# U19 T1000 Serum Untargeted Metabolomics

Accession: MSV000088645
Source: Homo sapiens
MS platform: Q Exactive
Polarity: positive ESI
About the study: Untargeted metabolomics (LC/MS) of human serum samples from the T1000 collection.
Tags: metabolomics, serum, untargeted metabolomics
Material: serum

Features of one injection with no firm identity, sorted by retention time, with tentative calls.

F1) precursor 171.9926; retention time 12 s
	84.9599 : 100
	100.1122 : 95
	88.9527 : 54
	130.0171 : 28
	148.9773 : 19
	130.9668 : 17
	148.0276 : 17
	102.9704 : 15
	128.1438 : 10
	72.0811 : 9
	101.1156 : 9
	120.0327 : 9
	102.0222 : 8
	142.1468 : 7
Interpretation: Probably not a sample metabolite as such: iron adduct ion, FeC4H8N2O2+. This scan alone may not settle the call.

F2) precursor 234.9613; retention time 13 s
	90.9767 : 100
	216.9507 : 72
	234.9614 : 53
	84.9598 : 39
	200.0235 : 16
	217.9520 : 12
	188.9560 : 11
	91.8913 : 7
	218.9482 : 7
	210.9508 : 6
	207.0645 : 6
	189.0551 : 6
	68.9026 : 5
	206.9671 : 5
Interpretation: Reads as inorganic or metal-containing ion.

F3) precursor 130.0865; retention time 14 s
	84.0446 : 100 C4H6NO+ loss of C2H6O
	84.0810 : 48 C5H10N+ loss of CH2O2
	130.0867 : 20 precursor
	88.9527 : 12
	113.1075 : 6
	85.0480 : 5
	85.0286 : 4 C4H5O2+ loss of C2H7N
	102.0220 : 3
	83.0607 : 3
	88.0233 : 3
Interpretation: [M+H]+ of C6H11NO2; best candidate, uncertain: Pipecolic acid, O=C(O)C1CCCCN1. Likely class: Carboxylic acids and derivatives.
Structure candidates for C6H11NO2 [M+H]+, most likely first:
- 67% Pipecolic acid, O=C(O)C1CCCCN1
- 33% none of these

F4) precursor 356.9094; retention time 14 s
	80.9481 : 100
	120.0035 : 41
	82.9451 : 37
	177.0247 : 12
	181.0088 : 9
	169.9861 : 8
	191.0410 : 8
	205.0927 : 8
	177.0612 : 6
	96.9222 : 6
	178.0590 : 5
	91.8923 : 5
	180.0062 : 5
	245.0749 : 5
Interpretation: Reads as inorganic or metal-containing ion. This scan alone may not settle the call.

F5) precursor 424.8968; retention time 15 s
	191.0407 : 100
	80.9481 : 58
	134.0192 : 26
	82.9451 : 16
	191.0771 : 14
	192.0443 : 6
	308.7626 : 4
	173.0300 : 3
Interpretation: Reads as inorganic or metal-containing ion. This scan alone may not settle the call.

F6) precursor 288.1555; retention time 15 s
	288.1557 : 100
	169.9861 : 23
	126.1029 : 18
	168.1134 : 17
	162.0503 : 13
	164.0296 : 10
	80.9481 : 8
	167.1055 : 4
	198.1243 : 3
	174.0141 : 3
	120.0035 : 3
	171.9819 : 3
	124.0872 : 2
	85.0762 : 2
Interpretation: Mass differences fit C6H10O5 to 126.1029. Low-mass fragments fit 168.1134 C8H14N3O+, 126.1029 C6H12N3+, 124.0872 C6H10N3+, 85.0762 C4H9N2+.

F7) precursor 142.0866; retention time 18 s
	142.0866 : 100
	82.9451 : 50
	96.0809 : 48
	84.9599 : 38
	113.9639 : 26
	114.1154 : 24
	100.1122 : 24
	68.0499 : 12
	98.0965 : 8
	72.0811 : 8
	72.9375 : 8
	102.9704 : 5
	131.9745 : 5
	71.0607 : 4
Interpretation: Ion C7H12NO2+, likely [M+H]+ of C7H11NO2; structure open. Much of the strong signal is not assigned to this ion.

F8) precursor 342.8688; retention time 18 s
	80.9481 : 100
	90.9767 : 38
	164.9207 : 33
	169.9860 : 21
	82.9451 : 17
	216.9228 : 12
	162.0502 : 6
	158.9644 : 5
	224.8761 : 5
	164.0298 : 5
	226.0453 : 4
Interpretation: Reads as inorganic or metal-containing ion.

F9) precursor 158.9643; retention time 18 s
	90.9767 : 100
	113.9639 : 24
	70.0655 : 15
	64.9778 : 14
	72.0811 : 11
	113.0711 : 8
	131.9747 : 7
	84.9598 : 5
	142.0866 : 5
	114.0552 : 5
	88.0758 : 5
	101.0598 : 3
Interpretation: Reads as inorganic or metal-containing ion. This scan alone may not settle the call.

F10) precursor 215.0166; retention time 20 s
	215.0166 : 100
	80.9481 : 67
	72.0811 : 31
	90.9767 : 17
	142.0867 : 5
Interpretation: Reads as inorganic or metal-containing ion.

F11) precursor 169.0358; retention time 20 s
	169.0359 : 100 precursor
	141.0411 : 22 C4H5N4O2+ loss of CO
	151.0481 : 11
	124.0873 : 9
	126.0301 : 8 C4H4N3O2+ loss of HNCO
	152.0093 : 7
	152.0321 : 4
	98.0351 : 2 C3H4N3O+ loss of C2HNO2
	109.0763 : 2
	125.1076 : 1
	100.1123 : 1
	128.0196 : 1
	142.0441 : 1
	70.0403 : 1
Interpretation: Likely Uric acid, O=c1[nH]c(=O)c2[nH]c(O)nc2[nH]1 (C5H4N4O3, [M+H]+). Likely class: Imidazopyrimidines.
Structure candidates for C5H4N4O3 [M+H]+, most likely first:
- 78% Uric acid, O=c1[nH]c(=O)c2[nH]c(O)nc2[nH]1
- 5% 2,4-dihydro-1H-pyrazolo[4,3-d]pyrimidine-3,5,7-trione, O=c1[nH]c(=O)c2[nH][nH]c(=O)c2[nH]1
- 17% none of these

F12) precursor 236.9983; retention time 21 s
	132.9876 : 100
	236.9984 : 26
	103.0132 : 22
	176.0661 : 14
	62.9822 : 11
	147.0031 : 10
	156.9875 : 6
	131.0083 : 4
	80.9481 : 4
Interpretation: Candidate ion formulas, none certain: C7H10O5PS+ (51% of fragment height).

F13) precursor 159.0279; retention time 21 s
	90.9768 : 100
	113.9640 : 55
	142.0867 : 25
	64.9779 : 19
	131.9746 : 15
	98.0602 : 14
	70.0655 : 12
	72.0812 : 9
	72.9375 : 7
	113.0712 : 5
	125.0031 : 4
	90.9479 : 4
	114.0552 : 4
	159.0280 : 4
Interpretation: Composition C5H4N4NaO+; not identified further. This ion alone may not settle the call. Much of the strong signal is not assigned to this ion.

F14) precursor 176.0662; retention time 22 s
	176.0662 : 100 precursor
	70.0655 : 28 C4H8N+
	60.0561 : 20
	116.0708 : 19
	159.0766 : 7
	130.0979 : 6
	158.0926 : 5
	113.0711 : 4
	72.0811 : 3 C4H10N+
	60.0449 : 3 C2H6NO+
	112.0871 : 2
	115.0869 : 2
	159.9984 : 2
	71.0689 : 2
Interpretation: Tentative composition C5H10N3O4+. May be an in-source fragment.

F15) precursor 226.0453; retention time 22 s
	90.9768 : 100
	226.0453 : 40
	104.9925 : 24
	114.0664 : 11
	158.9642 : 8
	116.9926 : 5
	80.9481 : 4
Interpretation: Reads as inorganic or metal-containing ion.

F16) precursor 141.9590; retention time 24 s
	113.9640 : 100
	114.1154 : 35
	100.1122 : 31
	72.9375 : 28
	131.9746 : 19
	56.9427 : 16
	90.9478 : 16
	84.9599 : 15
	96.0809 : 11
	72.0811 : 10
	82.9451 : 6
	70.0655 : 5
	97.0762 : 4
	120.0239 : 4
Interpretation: Reads as inorganic or metal-containing ion.

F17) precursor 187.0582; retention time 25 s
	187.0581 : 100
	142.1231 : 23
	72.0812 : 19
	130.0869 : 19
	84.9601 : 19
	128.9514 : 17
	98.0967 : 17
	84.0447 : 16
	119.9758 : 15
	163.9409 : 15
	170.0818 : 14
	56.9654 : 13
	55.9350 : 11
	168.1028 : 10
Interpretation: Low-mass fragments fit 84.0447 C4H6NO+. Possible markers: 84.0447 (glutamate or glutamine fragment).

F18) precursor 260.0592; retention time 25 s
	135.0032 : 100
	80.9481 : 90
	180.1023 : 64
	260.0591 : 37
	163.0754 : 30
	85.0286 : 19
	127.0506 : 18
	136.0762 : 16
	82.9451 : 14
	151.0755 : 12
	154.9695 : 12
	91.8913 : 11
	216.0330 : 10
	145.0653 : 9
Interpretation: Tentative composition C10H14NO5S+. The call may need more than this one scan. Much of the strong signal is not assigned to this ion.

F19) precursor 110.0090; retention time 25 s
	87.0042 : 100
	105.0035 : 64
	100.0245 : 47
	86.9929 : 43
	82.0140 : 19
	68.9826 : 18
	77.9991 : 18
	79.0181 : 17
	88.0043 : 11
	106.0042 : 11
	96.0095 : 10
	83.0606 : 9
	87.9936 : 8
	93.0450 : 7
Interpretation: Probably not a sample metabolite as such: magnesium adduct ion, MgC3H4NO2+.

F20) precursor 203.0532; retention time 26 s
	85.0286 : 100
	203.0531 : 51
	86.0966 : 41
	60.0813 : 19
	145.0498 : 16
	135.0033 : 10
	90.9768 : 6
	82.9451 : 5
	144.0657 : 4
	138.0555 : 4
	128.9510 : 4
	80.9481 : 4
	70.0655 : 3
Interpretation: Low-mass fragments fit 85.0286 C4H5O2+. Possible markers: 85.0286 (the acylcarnitine marker).

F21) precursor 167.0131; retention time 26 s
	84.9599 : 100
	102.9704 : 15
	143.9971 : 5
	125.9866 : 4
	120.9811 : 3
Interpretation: Reads as inorganic or metal-containing ion.

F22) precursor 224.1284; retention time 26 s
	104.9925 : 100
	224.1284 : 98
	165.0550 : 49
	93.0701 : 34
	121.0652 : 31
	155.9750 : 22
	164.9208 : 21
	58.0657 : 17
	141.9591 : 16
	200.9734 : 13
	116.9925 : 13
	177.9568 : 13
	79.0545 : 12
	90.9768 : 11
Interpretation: Tentative composition C12H18NO3+.

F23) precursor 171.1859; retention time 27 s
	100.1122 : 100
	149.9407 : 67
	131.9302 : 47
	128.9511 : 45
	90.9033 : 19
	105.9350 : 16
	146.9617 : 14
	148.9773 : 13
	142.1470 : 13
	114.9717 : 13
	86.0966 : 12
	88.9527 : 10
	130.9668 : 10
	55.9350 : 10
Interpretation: Ion C10H23N2+, likely [M+H]+ of C10H22N2; structure open. Much of the strong signal is not assigned to this ion.

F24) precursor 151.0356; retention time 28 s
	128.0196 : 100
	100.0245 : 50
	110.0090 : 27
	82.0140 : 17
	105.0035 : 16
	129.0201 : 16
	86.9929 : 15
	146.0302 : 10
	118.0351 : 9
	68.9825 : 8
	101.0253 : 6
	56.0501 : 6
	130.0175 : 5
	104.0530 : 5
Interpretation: Probably not a sample metabolite as such: magnesium adduct ion, MgC5H7N2O2+.

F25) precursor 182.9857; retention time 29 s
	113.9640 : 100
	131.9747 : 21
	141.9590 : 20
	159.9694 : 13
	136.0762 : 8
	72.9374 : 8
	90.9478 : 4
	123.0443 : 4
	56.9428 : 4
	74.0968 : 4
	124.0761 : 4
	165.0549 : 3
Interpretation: Reads as inorganic or metal-containing ion.

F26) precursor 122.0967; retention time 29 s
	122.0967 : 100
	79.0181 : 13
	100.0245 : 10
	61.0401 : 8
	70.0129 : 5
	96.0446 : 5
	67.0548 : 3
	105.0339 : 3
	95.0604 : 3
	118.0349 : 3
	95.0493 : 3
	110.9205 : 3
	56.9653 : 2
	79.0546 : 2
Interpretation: Composition C8H12N+; not identified further. This scan alone may not settle the call.

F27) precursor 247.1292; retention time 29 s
	72.0811 : 100 C4H10N+
	118.0865 : 91 C5H12NO2+
	84.0446 : 40 C4H6NO+
	184.0974 : 34 C9H14NO3+ loss of CH5NO2
	247.1292 : 27 precursor
	130.0502 : 21 C5H8NO3+
	230.1026 : 18 C10H16NO5+ loss of NH3
	80.9481 : 11
	124.0874 : 9
	224.9278 : 6
	119.0897 : 5
	156.1022 : 5 C8H14NO2+ loss of C2H5NO3
	129.0041 : 5
	84.9599 : 4
Interpretation: [M+H]+ of C10H18N2O5; best candidate, uncertain: gamma-glutamylvaline, CC(C)C(NC(=O)CCC(N)C(=O)O)C(=O)O.
Structure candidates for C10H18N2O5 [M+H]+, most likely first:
- 70% gamma-glutamylvaline, CC(C)C(NC(=O)CCC(N)C(=O)O)C(=O)O
- 4% 2-amino-5-[[(1S)-1-carboxybutyl]amino]-5-oxopentanoic acid, CCCC(NC(=O)CCC(N)C(=O)O)C(=O)O
- 26% none of these

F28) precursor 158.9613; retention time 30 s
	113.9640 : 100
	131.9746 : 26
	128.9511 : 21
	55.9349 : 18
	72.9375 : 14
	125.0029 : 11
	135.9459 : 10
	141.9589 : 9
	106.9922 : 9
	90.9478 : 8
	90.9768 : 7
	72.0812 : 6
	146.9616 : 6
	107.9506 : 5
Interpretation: Reads as inorganic or metal-containing ion.

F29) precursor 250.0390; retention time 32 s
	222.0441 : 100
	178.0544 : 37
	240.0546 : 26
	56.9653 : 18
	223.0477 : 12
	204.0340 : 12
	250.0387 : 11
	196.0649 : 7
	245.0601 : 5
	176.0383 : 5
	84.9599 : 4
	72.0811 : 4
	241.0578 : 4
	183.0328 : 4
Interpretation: Probably not a sample metabolite as such: calcium adduct ion, CaC10H12NO4+.
